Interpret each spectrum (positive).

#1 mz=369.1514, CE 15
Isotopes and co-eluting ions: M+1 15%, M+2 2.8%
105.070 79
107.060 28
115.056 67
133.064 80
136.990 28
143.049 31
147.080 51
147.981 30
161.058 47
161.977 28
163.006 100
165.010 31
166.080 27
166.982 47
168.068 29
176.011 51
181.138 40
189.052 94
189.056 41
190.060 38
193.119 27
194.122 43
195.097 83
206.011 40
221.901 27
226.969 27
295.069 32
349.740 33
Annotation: Ion formula probably C16H26NaO8+. A better scan would help confirm this. Some main peaks are unassigned, so the spectrum may be mixed. It comes off at 2.7 min.

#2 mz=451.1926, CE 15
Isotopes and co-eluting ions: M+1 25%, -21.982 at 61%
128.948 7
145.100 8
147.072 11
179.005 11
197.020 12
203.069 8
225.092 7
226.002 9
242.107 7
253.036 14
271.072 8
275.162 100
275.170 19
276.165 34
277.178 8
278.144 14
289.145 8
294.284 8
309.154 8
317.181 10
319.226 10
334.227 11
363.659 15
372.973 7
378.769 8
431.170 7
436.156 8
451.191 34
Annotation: C21H32NaO9+; most likely C21H32O9 as [M+Na]+. No structure assigned. A better scan would help confirm this. It comes off at 2.7 min.
Annotated peaks: m/z 451.191 precursor; m/z 309.154 C13H25O8+; m/z 289.145 C17H21O4+; m/z 275.162 C15H24NaO3+; m/z 253.036 C11H9O7+; m/z 225.092 C15H13O2+

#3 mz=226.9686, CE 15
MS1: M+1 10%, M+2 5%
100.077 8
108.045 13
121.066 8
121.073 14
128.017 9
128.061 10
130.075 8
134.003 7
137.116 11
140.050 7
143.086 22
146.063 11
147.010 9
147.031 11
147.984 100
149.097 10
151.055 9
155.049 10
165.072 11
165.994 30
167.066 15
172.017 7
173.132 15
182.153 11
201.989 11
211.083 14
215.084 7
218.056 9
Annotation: No confident formula. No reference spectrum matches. It comes off at 2.8 min.

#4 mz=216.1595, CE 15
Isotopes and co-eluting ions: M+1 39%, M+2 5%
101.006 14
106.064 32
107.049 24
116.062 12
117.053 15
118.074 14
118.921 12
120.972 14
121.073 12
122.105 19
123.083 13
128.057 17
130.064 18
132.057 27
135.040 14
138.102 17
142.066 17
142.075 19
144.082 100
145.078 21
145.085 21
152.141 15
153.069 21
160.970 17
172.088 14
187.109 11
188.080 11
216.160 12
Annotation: No confident formula. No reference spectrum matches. It comes off at 2.8 min.

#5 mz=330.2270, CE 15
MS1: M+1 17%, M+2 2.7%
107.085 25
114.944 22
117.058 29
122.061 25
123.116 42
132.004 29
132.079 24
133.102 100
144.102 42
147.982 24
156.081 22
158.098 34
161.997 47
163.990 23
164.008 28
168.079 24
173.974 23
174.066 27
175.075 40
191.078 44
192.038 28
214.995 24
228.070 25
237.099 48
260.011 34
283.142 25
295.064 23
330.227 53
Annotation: Fragments with one fitting formula: 158.098 C11H12N+, 133.102 C10H13+. No confident formula. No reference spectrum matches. It comes off at 2.8 min.

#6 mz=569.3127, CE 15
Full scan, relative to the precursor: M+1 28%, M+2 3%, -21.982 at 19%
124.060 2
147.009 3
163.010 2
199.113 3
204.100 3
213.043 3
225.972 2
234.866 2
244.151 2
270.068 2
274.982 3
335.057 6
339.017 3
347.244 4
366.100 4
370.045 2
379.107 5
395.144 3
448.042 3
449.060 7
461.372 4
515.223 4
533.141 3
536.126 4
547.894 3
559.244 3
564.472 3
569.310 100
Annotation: Ion formula probably C24H50NaO13+. This ion alone may not settle the call. It comes off at 2.8 min.

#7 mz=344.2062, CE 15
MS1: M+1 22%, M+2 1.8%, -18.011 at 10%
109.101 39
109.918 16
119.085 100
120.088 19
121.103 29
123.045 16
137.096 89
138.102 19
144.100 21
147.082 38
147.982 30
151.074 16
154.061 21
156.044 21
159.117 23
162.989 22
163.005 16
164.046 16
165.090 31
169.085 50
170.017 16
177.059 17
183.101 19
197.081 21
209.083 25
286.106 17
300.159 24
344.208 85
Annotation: Tentatively the lipid CAR 10:2;O2 (C17H29NO6, [M+H]+). A better scan would help confirm this. It comes off at 2.8 min.
Annotated peaks: m/z 344.208 precursor; m/z 197.081 C10H13O4+; m/z 183.101 C10H15O3+; m/z 169.085 C9H13O3+; m/z 165.090 C10H13O2+; m/z 159.117 C12H15+; m/z 156.044 C10H6NO+; m/z 137.096 C9H13O+; m/z 123.045 C7H7O2+; m/z 121.103 C9H13+; m/z 119.085 C9H11+; m/z 109.101 C8H13+

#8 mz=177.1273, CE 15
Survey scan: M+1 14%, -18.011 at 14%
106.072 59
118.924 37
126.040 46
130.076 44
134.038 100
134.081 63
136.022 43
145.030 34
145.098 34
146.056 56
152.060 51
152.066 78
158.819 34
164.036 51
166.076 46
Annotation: Composition C12H17O+; not identified further. Possibly formed in the source. Some main peaks are unassigned, so the spectrum may be mixed. It comes off at 2.8 min.

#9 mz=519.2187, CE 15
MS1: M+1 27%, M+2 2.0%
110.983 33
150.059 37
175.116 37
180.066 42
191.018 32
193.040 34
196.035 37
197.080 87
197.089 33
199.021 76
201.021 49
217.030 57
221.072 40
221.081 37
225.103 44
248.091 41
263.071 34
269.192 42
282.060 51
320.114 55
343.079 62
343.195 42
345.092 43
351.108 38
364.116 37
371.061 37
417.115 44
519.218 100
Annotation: Ion formula probably C25H36NaO10+. A better scan would help confirm this. It comes off at 2.9 min.
Annotated peaks: m/z 519.218 precursor; m/z 417.115 C19H22NaO9+; m/z 345.092 C16H18NaO7+; m/z 343.195 C14H31O9+; m/z 343.079 C16H16NaO7+; m/z 269.192 C19H25O+; m/z 263.071 C17H11O3+; m/z 221.081 C12H13O4+; m/z 199.021 C6H8NaO6+; m/z 191.018 C6H7O7+

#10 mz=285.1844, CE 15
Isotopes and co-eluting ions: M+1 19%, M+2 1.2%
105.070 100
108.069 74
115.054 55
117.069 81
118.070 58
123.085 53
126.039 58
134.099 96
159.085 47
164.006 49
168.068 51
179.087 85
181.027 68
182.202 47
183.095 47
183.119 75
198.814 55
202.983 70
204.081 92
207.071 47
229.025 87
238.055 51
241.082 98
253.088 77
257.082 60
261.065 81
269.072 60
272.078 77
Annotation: Ion formula probably C19H25O2+. Some main peaks are unassigned, so the spectrum may be mixed. It comes off at 2.9 min.

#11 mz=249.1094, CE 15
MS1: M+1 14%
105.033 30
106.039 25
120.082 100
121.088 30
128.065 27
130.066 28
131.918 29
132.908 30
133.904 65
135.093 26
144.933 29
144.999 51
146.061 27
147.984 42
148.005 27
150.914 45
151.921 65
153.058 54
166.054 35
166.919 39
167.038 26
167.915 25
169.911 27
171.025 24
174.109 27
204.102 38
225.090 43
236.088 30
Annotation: No confident formula. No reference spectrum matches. It comes off at 2.9 min.

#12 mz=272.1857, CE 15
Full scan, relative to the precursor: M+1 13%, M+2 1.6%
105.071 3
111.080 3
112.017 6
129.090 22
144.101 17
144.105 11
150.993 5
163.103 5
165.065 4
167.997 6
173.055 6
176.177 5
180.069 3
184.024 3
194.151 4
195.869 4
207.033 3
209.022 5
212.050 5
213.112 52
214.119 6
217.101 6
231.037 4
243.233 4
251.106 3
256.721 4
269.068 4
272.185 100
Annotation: Tentatively the lipid CAR 7:0;O (C14H27NO5, [M+H-H2O]+). It comes off at 2.9 min.
Annotated peaks: m/z 272.185 precursor; m/z 213.112 C11H17O4+; m/z 144.101 C7H14NO2+; m/z 129.090 C7H13O2+; m/z 111.080 C7H11O+; m/z 105.071 C8H9+

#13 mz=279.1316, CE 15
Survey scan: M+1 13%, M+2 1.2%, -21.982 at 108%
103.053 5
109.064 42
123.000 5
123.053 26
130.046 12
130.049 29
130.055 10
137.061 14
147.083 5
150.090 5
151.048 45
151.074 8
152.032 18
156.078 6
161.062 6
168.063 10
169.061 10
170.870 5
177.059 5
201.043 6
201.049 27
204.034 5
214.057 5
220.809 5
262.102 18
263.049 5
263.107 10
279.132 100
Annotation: Ion formula probably C12H20N2NaO4+. It comes off at 2.9 min.
Annotated peaks: m/z 279.132 precursor; m/z 169.061 C7H9N2O3+; m/z 168.063 C6H11NNaO3+; m/z 156.078 C9H11NNa+; m/z 152.032 C5H7NNaO3+; m/z 151.048 C5H8N2NaO2+; m/z 150.090 C7H13NNaO+; m/z 137.061 C8H9O2+; m/z 130.049 C5H8NO3+; m/z 123.053 C4H8N2NaO+; m/z 109.064 C7H9O+; m/z 103.053 C8H7+

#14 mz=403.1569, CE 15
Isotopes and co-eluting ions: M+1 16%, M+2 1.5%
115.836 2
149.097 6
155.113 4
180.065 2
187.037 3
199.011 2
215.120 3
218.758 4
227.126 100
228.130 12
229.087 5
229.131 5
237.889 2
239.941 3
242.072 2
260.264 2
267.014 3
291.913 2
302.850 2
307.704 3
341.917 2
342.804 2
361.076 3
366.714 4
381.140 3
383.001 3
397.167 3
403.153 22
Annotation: Ion formula probably C16H28NaO10+. It comes off at 3.0 min.
Annotated peaks: m/z 403.153 precursor; m/z 229.087 C14H13O3+; m/z 227.126 C10H20NaO4+; m/z 149.097 C10H13O+

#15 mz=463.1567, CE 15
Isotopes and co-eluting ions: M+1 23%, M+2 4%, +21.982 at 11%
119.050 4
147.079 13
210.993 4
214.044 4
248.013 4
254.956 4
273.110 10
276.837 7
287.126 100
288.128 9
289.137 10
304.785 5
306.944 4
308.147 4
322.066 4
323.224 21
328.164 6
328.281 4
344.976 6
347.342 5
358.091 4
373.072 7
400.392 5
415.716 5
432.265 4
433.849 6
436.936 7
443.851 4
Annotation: Ion formula probably C21H28NaO10+. It comes off at 3.1 min.
Annotated peaks: m/z 287.126 C15H20NaO4+; m/z 273.110 C14H18NaO4+

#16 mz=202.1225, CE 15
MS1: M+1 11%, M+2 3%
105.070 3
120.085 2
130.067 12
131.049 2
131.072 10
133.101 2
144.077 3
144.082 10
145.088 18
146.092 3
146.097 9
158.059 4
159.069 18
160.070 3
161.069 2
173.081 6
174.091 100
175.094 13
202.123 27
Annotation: Tentatively 6-ethoxy-2,4-dimethylquinoline, CCOc1ccc2nc(C)cc(C)c2c1 (C13H15NO, [M+H]+). It comes off at 3.1 min.
Chance of each structure for C13H15NO [M+H]+: 0.65 6-ethoxy-2,4-dimethylquinoline, CCOc1ccc2nc(C)cc(C)c2c1; 0.35 none of these
Annotated peaks: m/z 202.123 precursor; m/z 174.091 C11H12NO+; m/z 146.097 C10H12N+; m/z 144.082 C10H10N+

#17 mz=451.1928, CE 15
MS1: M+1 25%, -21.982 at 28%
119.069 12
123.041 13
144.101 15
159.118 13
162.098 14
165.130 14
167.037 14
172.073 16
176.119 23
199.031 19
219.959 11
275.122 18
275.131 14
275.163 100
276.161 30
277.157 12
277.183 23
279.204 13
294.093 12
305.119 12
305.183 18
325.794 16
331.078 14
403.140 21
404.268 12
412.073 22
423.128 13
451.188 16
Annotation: Ion formula probably C21H32NaO9+. This spectrum alone may not be enough to confirm it. It comes off at 3.1 min.

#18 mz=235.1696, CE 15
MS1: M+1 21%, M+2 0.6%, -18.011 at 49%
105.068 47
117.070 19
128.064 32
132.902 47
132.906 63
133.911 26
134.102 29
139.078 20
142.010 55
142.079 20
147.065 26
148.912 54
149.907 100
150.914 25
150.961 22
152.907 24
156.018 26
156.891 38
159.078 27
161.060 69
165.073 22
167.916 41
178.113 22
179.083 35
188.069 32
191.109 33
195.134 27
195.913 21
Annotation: Ion formula probably C15H23O2+. A better scan would help confirm this. Some main peaks are unassigned, so the spectrum may be mixed. It comes off at 3.1 min.

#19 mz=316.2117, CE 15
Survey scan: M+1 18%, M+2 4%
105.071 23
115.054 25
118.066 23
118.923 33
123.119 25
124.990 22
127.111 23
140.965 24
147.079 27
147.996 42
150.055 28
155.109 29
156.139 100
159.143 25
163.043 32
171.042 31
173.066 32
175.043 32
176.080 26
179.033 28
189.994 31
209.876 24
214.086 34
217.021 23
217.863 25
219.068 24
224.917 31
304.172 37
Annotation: Ion formula probably C16H30NO5+. A better scan would help confirm this. Some main peaks are unassigned, so the spectrum may be mixed. It comes off at 3.1 min.

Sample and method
Mass spectrometer: Waters SYNAPT G2-S
